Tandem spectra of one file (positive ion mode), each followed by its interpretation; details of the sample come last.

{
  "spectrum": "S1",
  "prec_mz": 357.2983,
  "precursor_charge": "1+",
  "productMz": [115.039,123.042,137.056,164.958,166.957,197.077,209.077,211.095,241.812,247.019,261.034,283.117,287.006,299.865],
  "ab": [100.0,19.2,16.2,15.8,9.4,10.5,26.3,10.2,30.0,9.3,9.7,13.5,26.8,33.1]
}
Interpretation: Likely formula C21H40O4 ([M+H]+, ion C21H41O4+). RT 4831 s.

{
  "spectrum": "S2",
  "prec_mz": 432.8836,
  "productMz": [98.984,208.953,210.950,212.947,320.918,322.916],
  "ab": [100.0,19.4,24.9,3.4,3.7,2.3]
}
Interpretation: Reads as inorganic or metal-containing ion. Confidence 0.80. RT 4836 s.

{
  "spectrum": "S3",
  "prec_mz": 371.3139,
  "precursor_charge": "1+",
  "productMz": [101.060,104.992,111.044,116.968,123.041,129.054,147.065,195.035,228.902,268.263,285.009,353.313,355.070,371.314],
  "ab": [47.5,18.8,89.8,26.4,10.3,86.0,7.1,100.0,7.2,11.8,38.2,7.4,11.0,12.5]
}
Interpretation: Composition C22H43O4+; not identified further. Confidence 0.98. RT 4840 s.
Peak formulas, by exact mass: 101.060 = C5H9O2+; 111.044 = C6H7O2+; 129.054 = C6H9O3+; 147.065 = C6H11O4+; 371.314 = precursor

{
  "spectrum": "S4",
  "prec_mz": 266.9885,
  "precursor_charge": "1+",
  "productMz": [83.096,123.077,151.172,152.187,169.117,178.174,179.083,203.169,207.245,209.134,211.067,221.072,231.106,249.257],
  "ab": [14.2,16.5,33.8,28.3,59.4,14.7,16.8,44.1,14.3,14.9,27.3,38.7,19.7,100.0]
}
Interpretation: Reads as inorganic or metal-containing ion. This scan alone may not settle the call. Confidence 0.78. RT 4846 s.

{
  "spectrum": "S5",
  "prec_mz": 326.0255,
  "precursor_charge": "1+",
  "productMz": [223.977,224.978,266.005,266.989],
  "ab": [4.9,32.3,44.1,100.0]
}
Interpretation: Neutral losses: C2H4O2 to 266.005. Formula candidates: C12H12N3O4S2+ (89% of fragment height). RT 4854 s.

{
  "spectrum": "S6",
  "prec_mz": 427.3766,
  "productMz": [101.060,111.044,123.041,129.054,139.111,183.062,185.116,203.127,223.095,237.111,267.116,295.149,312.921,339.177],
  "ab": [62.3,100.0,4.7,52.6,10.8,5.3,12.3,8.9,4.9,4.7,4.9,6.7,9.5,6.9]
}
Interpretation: Likely formula C26H50O4 ([M+H]+, ion C26H51O4+). Confidence 0.95. RT 4864 s.
Peak formulas, by exact mass: 101.060 = C5H9O2+; 111.044 = C6H7O2+; 129.054 = C6H9O3+; 139.111 = C9H15O+; 185.116 = C10H17O3+; 203.127 = C10H19O4+
Chance of each structure for C26H50O4 [M+H]+: bis(8-methylnonyl) hexanedioate, CC(C)CCCCCCCOC(=O)CCCCC(=O)OCCCCCCCC(C)C: 21%; didecyl hexanedioate, CCCCCCCCCCOC(=O)CCCCC(=O)OCCCCCCCCCC: 8%; bis(5-methyl-2-propan-2-ylhexyl) hexanedioate, CC(C)CCC(COC(=O)CCCCC(=O)OCC(CCC(C)C)C(C)C)C(C)C: 3%; other: 68%

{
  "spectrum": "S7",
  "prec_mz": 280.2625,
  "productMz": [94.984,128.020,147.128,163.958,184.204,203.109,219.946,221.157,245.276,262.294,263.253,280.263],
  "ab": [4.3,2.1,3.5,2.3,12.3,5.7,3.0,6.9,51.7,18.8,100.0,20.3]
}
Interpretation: Composition C18H34NO+; not identified further. This scan alone may not settle the call. Much of the strong signal is not assigned to this ion. RT 4876 s.

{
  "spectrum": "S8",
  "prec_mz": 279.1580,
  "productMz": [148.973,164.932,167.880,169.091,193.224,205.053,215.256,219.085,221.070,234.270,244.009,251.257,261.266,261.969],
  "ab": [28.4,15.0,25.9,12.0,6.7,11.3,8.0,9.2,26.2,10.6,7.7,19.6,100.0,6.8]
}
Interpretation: Composition C16H23O4+; not identified further. This scan alone may not settle the call. Much of the strong signal is not assigned to this ion. RT 4879 s.

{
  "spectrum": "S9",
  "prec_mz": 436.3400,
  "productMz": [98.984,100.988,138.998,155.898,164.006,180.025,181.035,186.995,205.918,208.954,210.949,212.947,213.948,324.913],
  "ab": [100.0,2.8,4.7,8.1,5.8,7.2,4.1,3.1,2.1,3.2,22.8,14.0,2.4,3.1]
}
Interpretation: Tentative composition C26H46NO4+. This scan alone may not settle the call. Much of the strong signal is not assigned to this ion. RT 4886 s.

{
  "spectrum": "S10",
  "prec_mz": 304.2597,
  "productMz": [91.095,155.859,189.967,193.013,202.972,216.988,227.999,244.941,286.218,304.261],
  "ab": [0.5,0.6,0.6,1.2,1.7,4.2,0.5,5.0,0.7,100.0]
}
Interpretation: Composition C18H35NNaO+; not identified further. Another ion of the same compound would help confirm this. RT 4895 s.

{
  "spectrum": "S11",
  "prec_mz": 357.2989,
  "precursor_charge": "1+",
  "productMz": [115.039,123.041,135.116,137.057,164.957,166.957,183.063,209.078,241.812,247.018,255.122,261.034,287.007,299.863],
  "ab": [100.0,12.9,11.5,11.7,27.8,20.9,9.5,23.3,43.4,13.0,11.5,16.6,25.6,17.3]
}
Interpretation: Likely formula C21H40O4 ([M+H]+, ion C21H41O4+). Much of the strong signal is not assigned to this ion. RT 4897 s.

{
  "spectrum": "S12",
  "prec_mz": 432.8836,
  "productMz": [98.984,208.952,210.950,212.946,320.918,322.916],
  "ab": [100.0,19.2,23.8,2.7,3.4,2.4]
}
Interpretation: Reads as inorganic or metal-containing ion. Confidence 0.80. RT 4903 s.

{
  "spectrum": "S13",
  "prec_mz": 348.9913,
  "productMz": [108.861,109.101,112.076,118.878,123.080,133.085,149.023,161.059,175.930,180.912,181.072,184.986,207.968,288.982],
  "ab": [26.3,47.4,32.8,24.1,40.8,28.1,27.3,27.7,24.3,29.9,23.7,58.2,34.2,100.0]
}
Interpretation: By mass alone: 112.076 C6H10NO+, 109.101 C8H13+. RT 4904 s.

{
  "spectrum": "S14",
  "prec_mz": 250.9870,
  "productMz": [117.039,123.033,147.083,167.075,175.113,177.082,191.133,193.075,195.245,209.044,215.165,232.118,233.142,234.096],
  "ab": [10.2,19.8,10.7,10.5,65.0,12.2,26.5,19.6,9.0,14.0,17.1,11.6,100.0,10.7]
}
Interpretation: Reads as inorganic or metal-containing ion. This scan alone may not settle the call. Confidence 0.78. RT 4907 s.

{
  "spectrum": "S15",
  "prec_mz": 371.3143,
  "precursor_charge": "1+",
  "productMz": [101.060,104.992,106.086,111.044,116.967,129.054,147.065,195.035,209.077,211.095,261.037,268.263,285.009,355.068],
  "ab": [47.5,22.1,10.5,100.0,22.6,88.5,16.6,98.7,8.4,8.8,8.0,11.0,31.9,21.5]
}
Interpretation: Tentatively Di(2-ethylhexyl) adipate, CCCCC(CC)COC(=O)CCCCC(=O)OCC(CC)CCCC or a related isomer (C22H42O4, [M+H]+). Confidence 0.69. RT 4907 s.
Peak formulas, by exact mass: 101.060 = C5H9O2+; 111.044 = C6H7O2+; 129.054 = C6H9O3+; 147.065 = C6H11O4+
Chance of each structure for C22H42O4 [M+H]+: Di(2-ethylhexyl) adipate, CCCCC(CC)COC(=O)CCCCC(=O)OCC(CC)CCCC: 38%; Dioctyl adipate, CCCCCCCCOC(=O)CCCCC(=O)OCCCCCCCC: 5%; other: 57%

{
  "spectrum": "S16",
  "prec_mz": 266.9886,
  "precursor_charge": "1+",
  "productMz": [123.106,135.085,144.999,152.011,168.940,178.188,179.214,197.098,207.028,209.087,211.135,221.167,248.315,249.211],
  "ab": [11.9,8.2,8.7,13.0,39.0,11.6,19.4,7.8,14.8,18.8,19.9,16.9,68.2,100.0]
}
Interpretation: Reads as inorganic or metal-containing ion. This scan alone may not settle the call. Confidence 0.78. RT 4913 s.

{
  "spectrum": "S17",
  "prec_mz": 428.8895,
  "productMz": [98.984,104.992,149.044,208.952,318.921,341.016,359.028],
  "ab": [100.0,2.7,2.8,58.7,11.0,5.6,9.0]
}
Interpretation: [M+H]+ of C9H15Cl6O4P; probably Tris(1,3-dichloro-2-propyl) phosphate, O=P(OC(CCl)CCl)(OC(CCl)CCl)OC(CCl)CCl or a near isomer. Confidence 0.77. RT 4930 s.
Peak formulas, by exact mass: 208.952 = C3H8Cl2O4P+
Chance of each structure for C9H15Cl6O4P [M+H]+: Tris(1,3-dichloro-2-propyl) phosphate, O=P(OC(CCl)CCl)(OC(CCl)CCl)OC(CCl)CCl: 49%; other: 51%

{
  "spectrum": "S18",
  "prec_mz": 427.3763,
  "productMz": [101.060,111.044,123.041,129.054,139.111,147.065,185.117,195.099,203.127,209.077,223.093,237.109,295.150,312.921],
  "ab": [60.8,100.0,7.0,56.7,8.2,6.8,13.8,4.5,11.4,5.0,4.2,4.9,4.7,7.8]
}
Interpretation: Likely formula C26H50O4 ([M+H]+, ion C26H51O4+). Confidence 0.96. RT 4931 s.
Peak formulas, by exact mass: 101.060 = C5H9O2+; 111.044 = C6H7O2+; 129.054 = C6H9O3+; 139.111 = C9H15O+; 147.065 = C6H11O4+; 185.117 = C10H17O3+; 203.127 = C10H19O4+
Chance of each structure for C26H50O4 [M+H]+: bis(8-methylnonyl) hexanedioate, CC(C)CCCCCCCOC(=O)CCCCC(=O)OCCCCCCCC(C)C: 21%; didecyl hexanedioate, CCCCCCCCCCOC(=O)CCCCC(=O)OCCCCCCCCCC: 8%; bis(5-methyl-2-propan-2-ylhexyl) hexanedioate, CC(C)CCC(COC(=O)CCCCC(=O)OCC(CCC(C)C)C(C)C)C(C)C: 3%; other: 68%

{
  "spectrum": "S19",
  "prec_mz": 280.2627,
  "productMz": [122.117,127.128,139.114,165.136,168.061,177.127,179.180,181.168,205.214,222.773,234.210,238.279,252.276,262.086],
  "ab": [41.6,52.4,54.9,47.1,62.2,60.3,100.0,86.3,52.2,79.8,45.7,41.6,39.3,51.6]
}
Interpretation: Tentative composition C18H34NO+. Much of the strong signal is not assigned to this ion. RT 4943 s.

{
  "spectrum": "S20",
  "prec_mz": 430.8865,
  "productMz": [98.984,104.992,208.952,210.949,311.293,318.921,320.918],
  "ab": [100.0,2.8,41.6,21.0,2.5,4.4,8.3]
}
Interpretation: Reads as inorganic or metal-containing ion. Confidence 0.80. RT 4949 s.

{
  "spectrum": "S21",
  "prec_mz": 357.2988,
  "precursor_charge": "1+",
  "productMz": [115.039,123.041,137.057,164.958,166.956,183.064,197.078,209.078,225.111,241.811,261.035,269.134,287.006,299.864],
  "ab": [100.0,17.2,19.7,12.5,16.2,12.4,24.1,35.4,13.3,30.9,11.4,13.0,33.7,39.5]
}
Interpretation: Likely formula C21H40O4 ([M+H]+, ion C21H41O4+). RT 4962 s.

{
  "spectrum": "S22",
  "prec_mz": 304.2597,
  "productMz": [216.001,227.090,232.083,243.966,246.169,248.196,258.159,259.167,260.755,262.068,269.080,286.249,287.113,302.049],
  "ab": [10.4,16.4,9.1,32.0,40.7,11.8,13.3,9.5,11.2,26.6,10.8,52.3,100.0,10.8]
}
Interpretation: Composition C18H35NNaO+; not identified further. Another ion of the same compound would help confirm this. Much of the strong signal is not assigned to this ion. RT 4965 s.

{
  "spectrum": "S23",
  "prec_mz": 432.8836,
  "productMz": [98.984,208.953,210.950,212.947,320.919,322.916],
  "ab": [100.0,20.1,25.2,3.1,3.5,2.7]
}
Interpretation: Reads as inorganic or metal-containing ion. Confidence 0.80. RT 4970 s.

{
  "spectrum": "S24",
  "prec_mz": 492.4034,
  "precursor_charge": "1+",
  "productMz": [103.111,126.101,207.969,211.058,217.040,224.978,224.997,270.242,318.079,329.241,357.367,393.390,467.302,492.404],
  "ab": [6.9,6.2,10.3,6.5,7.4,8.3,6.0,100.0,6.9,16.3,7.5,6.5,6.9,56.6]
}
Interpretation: By mass alone: 103.111 C6H15O+. Formula candidates: C30H54NO4+ (29% of fragment height). RT 4977 s.

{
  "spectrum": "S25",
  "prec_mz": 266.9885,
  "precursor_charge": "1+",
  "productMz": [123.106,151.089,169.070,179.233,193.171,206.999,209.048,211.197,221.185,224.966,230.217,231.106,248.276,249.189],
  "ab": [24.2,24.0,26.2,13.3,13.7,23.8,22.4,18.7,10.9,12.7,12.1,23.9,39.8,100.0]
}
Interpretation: Reads as inorganic or metal-containing ion. This scan alone may not settle the call. Confidence 0.78. RT 4980 s.

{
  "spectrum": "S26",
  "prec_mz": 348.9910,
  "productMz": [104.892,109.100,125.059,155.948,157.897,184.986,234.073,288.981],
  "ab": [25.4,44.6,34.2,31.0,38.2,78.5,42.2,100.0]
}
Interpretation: Reads as inorganic or metal-containing ion. Confidence 0.65. RT 4982 s.

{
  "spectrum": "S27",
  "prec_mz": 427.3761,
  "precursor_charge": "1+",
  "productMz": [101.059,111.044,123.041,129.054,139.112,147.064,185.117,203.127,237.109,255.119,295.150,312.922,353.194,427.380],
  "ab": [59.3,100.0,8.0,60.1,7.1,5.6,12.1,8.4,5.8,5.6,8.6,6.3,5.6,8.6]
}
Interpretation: Likely formula C26H50O4 ([M+H]+, ion C26H51O4+). Likely class: Fatty Acyls. Confidence 0.95. RT 4997 s.
Peak formulas, by exact mass: 101.059 = C5H9O2+; 111.044 = C6H7O2+; 129.054 = C6H9O3+; 139.112 = C9H15O+; 147.064 = C6H11O4+; 185.117 = C10H17O3+; 203.127 = C10H19O4+; 427.380 = precursor
Chance of each structure for C26H50O4 [M+H]+: bis(8-methylnonyl) hexanedioate, CC(C)CCCCCCCOC(=O)CCCCC(=O)OCCCCCCCC(C)C: 21%; didecyl hexanedioate, CCCCCCCCCCOC(=O)CCCCC(=O)OCCCCCCCCCC: 8%; bis(5-methyl-2-propan-2-ylhexyl) hexanedioate, CC(C)CCC(COC(=O)CCCCC(=O)OCC(CCC(C)C)C(C)C)C(C)C: 3%; other: 68%

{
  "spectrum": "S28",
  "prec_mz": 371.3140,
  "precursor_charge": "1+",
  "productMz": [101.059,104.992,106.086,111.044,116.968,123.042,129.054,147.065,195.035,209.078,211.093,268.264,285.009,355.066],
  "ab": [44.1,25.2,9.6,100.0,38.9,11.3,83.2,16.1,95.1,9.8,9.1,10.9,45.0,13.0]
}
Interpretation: Tentatively Di(2-ethylhexyl) adipate, CCCCC(CC)COC(=O)CCCCC(=O)OCC(CC)CCCC or a related isomer (C22H42O4, [M+H]+). Likely class: Fatty Acyls. Confidence 0.68. RT 4999 s.
Peak formulas, by exact mass: 101.059 = C5H9O2+; 111.044 = C6H7O2+; 129.054 = C6H9O3+; 147.065 = C6H11O4+
Chance of each structure for C22H42O4 [M+H]+: Di(2-ethylhexyl) adipate, CCCCC(CC)COC(=O)CCCCC(=O)OCC(CC)CCCC: 38%; Dioctyl adipate, CCCCCCCCOC(=O)CCCCC(=O)OCCCCCCCC: 5%; other: 57%

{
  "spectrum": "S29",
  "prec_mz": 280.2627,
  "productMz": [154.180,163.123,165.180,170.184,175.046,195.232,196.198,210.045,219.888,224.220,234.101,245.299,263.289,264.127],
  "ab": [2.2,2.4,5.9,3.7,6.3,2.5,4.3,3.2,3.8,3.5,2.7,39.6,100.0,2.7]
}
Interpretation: Composition C18H34NO+; not identified further. This scan alone may not settle the call. Much of the strong signal is not assigned to this ion. RT 5010 s.

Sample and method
Sample origin: Mus musculus
Acquired on: LTQ Orbitrap Velos
Extract: MPLEx chloroform/methanol, lipid phase
Method: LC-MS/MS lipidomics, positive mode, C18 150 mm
Strain: C57BL/6J
Material: brain cortex
Time: 4 days
Treatment: wild-type West Nile virus
Dataset: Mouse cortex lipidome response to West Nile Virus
Tags: omics, lipidomics, WNV
